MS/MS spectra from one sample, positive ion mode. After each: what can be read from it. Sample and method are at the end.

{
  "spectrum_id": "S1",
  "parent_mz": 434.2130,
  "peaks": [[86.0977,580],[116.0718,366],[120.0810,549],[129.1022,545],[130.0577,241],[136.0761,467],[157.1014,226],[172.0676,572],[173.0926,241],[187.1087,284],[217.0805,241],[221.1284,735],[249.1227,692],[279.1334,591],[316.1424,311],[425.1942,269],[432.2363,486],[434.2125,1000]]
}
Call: Small ions: 157.1014 C12H13+, 136.0761 C8H10NO+, 120.0810 C8H10N+. Often a marker: 136.0761 (tyrosine immonium), 120.0810 (phenylalanine immonium); isomers are possible. tR 149 s.

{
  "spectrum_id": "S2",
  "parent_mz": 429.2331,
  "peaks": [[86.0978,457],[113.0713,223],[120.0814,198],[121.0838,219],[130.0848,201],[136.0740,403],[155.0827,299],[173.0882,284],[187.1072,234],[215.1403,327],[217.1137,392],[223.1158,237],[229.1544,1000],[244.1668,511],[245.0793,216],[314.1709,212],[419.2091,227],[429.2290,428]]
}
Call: Small ions: 120.0814 C8H10N+, 113.0713 C5H9N2O+. Often a marker: 120.0814 (phenylalanine immonium); isomers are possible. tR 137 s.

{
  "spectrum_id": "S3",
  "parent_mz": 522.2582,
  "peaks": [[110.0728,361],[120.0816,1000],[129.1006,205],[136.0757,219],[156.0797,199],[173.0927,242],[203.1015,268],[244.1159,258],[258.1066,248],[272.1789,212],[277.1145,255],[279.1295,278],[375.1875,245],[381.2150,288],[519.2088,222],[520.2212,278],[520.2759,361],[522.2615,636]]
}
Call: Small ions: 120.0816 C8H10N+. Often a marker: 120.0816 (phenylalanine immonium); isomers are possible. tR 166 s.

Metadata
Organism or sample type: Mus musculus
Instrument: maXis
Preparation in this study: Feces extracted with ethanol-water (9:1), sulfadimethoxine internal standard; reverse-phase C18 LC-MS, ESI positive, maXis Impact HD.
Extract: ethanol-water (9:1)
Genotype: Pigr knockout
Treatment: high-fat diet
Health: T1d, NASH driven HCC
Strain: C57Bl/6
Antibiotics: none
Time: 6 months
Material: feces
Method: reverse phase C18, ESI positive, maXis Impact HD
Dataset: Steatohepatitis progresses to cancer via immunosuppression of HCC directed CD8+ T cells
